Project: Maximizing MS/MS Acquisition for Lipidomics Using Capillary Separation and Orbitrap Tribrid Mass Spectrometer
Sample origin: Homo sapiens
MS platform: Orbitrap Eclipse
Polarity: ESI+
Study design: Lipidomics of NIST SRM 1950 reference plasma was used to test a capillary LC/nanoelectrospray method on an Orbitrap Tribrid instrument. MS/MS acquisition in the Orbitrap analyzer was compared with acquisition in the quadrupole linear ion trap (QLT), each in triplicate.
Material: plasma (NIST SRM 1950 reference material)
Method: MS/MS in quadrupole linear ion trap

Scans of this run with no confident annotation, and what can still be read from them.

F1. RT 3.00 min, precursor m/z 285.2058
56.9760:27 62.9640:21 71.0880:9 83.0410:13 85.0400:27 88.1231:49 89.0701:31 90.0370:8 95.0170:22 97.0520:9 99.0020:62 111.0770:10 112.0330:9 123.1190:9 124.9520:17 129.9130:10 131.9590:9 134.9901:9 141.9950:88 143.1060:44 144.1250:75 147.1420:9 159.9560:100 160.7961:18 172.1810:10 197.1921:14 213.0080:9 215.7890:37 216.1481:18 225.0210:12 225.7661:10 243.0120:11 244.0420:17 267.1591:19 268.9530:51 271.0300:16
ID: No confident formula. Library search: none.

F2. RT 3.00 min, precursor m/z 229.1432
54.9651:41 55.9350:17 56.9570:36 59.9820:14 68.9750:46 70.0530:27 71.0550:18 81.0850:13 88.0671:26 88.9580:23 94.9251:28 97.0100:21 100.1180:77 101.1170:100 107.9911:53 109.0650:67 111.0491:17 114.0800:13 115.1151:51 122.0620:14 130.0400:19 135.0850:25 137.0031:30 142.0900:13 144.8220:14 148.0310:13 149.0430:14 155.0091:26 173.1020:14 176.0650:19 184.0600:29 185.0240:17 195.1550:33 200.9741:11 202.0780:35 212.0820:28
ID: Losses from the precursor: H2S to 195.1550. No confident formula. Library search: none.

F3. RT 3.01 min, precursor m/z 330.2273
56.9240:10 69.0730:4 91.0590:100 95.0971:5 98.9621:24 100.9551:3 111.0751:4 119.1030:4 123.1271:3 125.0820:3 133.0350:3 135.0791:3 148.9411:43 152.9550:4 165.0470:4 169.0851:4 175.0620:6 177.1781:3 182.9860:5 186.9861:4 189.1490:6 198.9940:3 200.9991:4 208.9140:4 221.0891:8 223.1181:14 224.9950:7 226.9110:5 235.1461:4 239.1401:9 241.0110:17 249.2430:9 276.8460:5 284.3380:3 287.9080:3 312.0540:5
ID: Best ion formula, uncertain: C17H32NO5+.

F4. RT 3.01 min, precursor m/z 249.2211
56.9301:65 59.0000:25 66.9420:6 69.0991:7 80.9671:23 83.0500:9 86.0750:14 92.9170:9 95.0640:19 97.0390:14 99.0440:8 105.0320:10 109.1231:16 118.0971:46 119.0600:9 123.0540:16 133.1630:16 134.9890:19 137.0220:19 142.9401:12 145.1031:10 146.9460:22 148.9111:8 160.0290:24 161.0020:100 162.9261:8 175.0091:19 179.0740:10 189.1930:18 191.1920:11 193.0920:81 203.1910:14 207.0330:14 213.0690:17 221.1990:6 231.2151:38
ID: No confident formula. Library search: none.

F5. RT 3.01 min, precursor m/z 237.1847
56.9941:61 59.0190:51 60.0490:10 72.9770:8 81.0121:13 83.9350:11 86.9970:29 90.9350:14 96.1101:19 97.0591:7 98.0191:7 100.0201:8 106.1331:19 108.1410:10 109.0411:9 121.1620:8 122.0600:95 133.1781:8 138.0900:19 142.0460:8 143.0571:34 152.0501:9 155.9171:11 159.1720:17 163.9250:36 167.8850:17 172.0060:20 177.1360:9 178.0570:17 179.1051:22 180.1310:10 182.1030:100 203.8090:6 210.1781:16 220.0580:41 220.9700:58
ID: Best ion formula, uncertain: C15H25O2+. A better scan would help confirm this. Some main peaks are unassigned, so the spectrum may be mixed.

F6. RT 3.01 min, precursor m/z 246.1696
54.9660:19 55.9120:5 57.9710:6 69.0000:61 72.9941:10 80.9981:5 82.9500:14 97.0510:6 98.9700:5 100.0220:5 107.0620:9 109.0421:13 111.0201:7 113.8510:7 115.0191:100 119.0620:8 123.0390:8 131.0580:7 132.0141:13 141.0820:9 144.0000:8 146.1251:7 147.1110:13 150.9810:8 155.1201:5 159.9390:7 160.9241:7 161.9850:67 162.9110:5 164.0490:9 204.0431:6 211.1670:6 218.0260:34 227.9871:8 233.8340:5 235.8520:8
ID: Best ion formula, uncertain: C12H24NO4+. A better scan would help confirm this. Some main peaks are unassigned, so the spectrum may be mixed.

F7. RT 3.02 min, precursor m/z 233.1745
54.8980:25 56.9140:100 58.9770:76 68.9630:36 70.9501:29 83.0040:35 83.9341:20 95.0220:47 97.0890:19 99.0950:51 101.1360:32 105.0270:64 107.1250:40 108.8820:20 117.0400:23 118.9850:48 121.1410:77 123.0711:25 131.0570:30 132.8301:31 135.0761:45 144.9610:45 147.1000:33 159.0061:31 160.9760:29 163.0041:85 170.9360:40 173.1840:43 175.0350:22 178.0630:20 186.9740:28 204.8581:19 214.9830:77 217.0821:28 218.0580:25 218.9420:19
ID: No confident formula. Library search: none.

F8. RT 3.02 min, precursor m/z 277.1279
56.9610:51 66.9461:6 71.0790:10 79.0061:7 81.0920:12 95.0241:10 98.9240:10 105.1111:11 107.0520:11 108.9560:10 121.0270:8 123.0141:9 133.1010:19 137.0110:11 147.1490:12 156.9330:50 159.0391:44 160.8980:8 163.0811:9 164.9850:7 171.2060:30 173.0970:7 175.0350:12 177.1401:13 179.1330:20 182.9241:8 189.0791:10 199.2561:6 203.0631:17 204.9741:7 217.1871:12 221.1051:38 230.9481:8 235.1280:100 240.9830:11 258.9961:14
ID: No confident formula. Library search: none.

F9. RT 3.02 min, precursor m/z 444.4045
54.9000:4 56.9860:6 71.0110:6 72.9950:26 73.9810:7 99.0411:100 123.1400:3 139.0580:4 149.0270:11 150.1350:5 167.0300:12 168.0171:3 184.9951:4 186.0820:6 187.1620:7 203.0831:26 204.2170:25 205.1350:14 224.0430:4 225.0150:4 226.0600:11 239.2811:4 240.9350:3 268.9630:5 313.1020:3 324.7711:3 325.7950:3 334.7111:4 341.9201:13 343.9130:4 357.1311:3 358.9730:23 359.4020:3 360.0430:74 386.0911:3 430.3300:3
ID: Best ion formula, uncertain: C26H54NO4+. Some main peaks are unassigned, so the spectrum may be mixed.

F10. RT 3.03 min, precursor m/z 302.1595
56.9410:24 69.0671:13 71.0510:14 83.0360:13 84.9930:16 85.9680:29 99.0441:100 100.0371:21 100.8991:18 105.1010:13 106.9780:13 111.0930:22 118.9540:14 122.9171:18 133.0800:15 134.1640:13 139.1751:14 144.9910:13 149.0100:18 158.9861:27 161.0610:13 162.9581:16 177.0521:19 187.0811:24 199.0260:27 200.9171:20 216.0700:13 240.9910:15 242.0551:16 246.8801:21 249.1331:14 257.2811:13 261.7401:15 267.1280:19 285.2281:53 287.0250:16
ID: Ion formula C14H24NO6+; adduct and structure open. A better scan would help confirm this. Some main peaks are unassigned, so the spectrum may be mixed.

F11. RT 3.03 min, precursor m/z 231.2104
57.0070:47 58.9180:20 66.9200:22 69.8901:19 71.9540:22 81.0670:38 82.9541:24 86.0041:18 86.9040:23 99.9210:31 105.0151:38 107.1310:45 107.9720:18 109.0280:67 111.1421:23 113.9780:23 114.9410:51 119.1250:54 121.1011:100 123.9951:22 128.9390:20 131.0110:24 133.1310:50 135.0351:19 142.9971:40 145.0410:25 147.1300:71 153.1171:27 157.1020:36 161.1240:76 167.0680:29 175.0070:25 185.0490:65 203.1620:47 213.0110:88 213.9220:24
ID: No confident formula. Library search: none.

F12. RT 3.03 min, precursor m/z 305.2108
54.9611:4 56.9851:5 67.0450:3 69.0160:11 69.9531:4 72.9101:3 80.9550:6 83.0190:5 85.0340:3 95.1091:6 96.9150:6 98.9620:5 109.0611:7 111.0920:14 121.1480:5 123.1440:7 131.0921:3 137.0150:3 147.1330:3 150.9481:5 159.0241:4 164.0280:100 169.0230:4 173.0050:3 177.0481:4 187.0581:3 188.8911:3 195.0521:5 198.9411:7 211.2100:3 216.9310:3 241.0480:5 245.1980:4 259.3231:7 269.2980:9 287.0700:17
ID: Best ion formula, uncertain: C19H29O3+. This ion alone may not settle the call. Some main peaks are unassigned, so the spectrum may be mixed.

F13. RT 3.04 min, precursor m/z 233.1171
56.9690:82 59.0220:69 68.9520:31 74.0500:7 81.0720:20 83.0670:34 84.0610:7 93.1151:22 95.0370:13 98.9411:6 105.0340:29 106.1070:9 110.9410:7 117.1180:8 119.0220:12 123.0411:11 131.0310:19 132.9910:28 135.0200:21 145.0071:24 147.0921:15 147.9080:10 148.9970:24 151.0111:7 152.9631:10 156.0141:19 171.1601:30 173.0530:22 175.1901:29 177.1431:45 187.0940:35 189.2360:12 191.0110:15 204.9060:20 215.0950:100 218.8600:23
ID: Best ion formula, uncertain: C14H17O3+. This ion alone may not settle the call. Some main peaks are unassigned, so the spectrum may be mixed.

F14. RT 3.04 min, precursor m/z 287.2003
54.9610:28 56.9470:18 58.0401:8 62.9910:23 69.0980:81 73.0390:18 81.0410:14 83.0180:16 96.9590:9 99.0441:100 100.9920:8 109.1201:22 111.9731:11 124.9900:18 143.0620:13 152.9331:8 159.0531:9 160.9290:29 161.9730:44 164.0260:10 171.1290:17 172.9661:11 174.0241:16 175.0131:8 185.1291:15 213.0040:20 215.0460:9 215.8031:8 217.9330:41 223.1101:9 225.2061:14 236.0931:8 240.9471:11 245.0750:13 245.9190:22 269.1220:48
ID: Best ion formula, uncertain: C19H27O2+. Some main peaks are unassigned, so the spectrum may be mixed.

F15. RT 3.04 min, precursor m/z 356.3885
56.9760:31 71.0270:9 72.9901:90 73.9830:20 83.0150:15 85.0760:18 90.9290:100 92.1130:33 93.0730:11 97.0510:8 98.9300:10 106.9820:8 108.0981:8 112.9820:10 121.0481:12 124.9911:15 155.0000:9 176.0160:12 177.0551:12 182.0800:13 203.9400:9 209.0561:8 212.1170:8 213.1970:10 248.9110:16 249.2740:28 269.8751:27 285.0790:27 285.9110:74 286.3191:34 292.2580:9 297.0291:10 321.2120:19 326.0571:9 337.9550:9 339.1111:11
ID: No confident formula. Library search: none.
